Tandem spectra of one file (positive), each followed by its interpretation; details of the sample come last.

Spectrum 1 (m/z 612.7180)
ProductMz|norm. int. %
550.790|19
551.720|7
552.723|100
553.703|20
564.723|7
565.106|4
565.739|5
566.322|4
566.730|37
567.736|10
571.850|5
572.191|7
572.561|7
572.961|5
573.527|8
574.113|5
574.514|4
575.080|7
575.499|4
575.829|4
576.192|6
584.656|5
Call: Reads as inorganic or metal-containing ion. Retention 18.9 min.

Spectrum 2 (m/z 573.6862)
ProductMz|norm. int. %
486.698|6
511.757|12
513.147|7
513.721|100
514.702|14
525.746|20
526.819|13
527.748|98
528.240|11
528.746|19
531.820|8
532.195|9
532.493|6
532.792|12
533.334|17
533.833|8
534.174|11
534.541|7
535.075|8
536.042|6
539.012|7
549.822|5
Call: Reads as inorganic or metal-containing ion. Retention 18.9 min.

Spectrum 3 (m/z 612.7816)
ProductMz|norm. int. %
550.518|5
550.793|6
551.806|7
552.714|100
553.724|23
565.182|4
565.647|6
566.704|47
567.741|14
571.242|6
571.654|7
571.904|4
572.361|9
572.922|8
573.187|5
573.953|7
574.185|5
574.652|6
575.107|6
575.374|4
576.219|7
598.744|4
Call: Reads as inorganic or metal-containing ion. Retention 19.0 min.

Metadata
Organism or sample type: Fungi
Mass spectrometer: amaZon X
Study design: Crude extracts of many fungal strains isolated from plant root endosphere were profiled by UPLC-ESI-MS/MS for chemotaxonomy. Each run is a different strain in pure culture.
Preparation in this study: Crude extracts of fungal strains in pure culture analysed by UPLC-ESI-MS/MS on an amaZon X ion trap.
Material: crude extract of pure fungal culture
Setting: root endosphere isolate
Method: UPLC-ESI-MS/MS, amaZon X
Data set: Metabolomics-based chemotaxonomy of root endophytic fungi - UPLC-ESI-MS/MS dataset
